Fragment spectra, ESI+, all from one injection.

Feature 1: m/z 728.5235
95.0861   2
146.9829   100 = C2H5NaO4P+
211.2073   3
239.2387   2
413.2089   3
441.2408   3
523.4756   42 = C33H63O4+
543.4985   4
544.5016   8
545.4543   37
668.4940   3
669.4449   11
728.5247   5 = precursor
Annotation?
Likely formula C38H76NO8P ([M+Na]+, ion C38H76NNaO8P+). tR 1112 s.

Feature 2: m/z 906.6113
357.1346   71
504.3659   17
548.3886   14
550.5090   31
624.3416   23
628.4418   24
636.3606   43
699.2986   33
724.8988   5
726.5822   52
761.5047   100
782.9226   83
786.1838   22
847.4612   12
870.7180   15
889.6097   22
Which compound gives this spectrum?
Best ion formula, uncertain: C47H89NO13P+. tR 1115 s.

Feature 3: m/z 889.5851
282.0780   2
282.9995   26
283.9979   4
285.0676   3
341.2760   15
345.4009   6
562.3602   3
565.5342   4
583.2592   5
605.4508   12
607.7830   4
627.6307   3
628.8627   7
629.5289   100 = C37H74O5P+
647.8188   2
704.5891   3
706.6173   8
709.3463   5
725.5153   3
754.6270   6
801.4781   4
807.7546   2
827.8488   5
869.6185   2
871.5566   14
What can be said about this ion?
A weak lead: PI 38:3, C47H85O13P, [M+H]+. This scan alone may not settle the call. tR 1118 s.

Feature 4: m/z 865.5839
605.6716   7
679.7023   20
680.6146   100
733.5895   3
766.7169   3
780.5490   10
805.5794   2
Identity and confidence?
Best ion formula, uncertain: C45H86O13P+. Another ion of the same compound would help confirm this. tR 1135 s.

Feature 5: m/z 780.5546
146.9827   78 = C2H5NaO4P+
439.2244   2
467.2558   2
575.5070   37 = C37H67O4+
597.4891   100
721.4824   68 = C39H71NaO8P+ (loss of C3H9N)
780.5560   44 = precursor
Which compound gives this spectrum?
Likely formula C42H80NO8P ([M+Na]+, ion C42H80NNaO8P+). Likely class: Glycerophospholipids. tR 1136 s.

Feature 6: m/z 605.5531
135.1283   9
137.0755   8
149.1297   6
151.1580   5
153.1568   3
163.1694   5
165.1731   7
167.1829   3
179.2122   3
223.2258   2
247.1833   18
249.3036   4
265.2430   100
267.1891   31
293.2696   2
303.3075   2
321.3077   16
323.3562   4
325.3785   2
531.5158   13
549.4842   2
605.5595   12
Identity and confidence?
Best ion formula, uncertain: C39H73O4+. Some main peaks are unassigned, so the spectrum may be mixed. tR 1138 s.

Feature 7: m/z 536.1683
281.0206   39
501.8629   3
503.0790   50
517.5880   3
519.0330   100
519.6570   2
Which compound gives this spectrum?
Likely siloxane background ion. This scan alone may not settle the call. tR 1142 s.

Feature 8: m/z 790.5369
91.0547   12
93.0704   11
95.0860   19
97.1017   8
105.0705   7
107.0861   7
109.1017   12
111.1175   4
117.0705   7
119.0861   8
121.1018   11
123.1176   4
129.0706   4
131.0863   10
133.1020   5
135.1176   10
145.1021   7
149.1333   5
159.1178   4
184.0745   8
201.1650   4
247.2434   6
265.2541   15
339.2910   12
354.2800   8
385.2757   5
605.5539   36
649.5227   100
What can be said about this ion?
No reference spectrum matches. No formula scored well. By mass alone: 145.1021 C11H13+, 135.1176 C10H15+, 133.1020 C10H13+, 131.0863 C10H11+, 121.1018 C9H13+, 119.0861 C9H11+, 117.0705 C9H9+, 109.1017 C8H13+, 107.0861 C8H11+, 105.0705 C8H9+, 97.1017 C7H13+, 95.0860 C7H11+, 93.0704 C7H9+, 91.0547 C7H7+. tR 1143 s.

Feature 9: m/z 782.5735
184.0388   100 = C4H11NO5P+
598.6024   7
599.5454   3
721.7891   5
722.5603   46
723.5182   21
Identity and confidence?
A weak lead: PC 36:4, C44H80NO8P, [M+H]+. tR 1144 s.

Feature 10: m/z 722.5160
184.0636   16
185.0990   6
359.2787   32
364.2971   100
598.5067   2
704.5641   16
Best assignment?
Best ion formula, uncertain: C41H73NO7P+. This scan alone may not settle the call. tR 1144 s.

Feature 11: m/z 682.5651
252.2704   11 = C17H34N+
256.2655   2
264.2704   100 = C18H34N+
282.2811   11 = C18H36NO+
490.5017   2
502.5016   3
504.5173   5 = C34H66NO+
520.5123   4 = C34H66NO2+
Best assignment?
Probably HexCer 34:1;O2, C40H77NO8, as [M+H-H2O]+. tR 1154 s.

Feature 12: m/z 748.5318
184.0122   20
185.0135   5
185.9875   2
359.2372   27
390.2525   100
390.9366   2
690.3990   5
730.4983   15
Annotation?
Best ion formula, uncertain: C43H75NO7P+. tR 1155 s.

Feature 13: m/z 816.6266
95.0865   10 = C7H11+
97.1024   4
109.1021   4
117.9536   3
119.8374   4
121.1025   9 = C9H13+
135.1177   5 = C10H15+
139.9512   3
139.9885   4
174.8763   4
184.0744   71 = C5H15NO4P+
187.1726   3
265.2564   7
288.9939   4
293.2863   10 = C20H37O+
339.2924   10 = C21H39O3+
376.3162   3
444.8800   4
580.5468   8
631.5690   100 = C41H75O4+
675.5395   9
What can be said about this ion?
Best ion formula, uncertain: C44H87N3O8P+. Another ion of the same compound would help confirm this. tR 1160 s.

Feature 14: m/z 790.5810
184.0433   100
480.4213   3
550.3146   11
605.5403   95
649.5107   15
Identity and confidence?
Best ion formula, uncertain: C46H81NO7P+. This scan alone may not settle the call. tR 1163 s.

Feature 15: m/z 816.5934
184.0186   93
506.4417   3
550.3186   15
631.5262   100
674.6270   3
675.5400   14 = C45H71O4+
758.5714   7
772.5046   2
What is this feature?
Best ion formula, uncertain: C48H83NO7P+. This scan alone may not settle the call. tR 1171 s.

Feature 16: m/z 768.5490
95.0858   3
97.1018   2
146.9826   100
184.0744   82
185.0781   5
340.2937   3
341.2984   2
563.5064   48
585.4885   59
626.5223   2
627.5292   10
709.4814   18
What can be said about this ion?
Best ion formula, uncertain: C43H77NO8P+. The selected precursor is its M+2 isotope peak. tR 1171 s.

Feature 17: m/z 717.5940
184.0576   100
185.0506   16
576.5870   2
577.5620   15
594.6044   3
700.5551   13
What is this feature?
Best ion formula, uncertain: C40H82N2O6P+. This scan alone may not settle the call. Some main peaks are unassigned, so the spectrum may be mixed. tR 1175 s.

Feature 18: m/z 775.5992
146.9829   100
184.0747   2
225.2231   2
474.3004   5 = C24H45NO6P+
570.5516   45 = C38H70N2O+•
592.5336   72 = C37H70NO4+
716.5270   30 = C39H75NO8P+ (loss of C3H9N)
775.6006   13 = precursor
What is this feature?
Best ion formula, uncertain: C42H84N2O8P+. This scan alone may not settle the call. tR 1178 s.

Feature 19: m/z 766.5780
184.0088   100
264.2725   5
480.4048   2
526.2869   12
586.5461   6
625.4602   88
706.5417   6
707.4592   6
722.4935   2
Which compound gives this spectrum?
Composition C44H81NO7P+; not identified further. This scan alone may not settle the call. tR 1199 s.

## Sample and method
Sample origin: Homo sapiens
Acquired on: LTQ Orbitrap Velos
Run details: material: cells; treatment: viral protein orf7a plasmid; strain: HEK293T; time: 48 h
Dataset: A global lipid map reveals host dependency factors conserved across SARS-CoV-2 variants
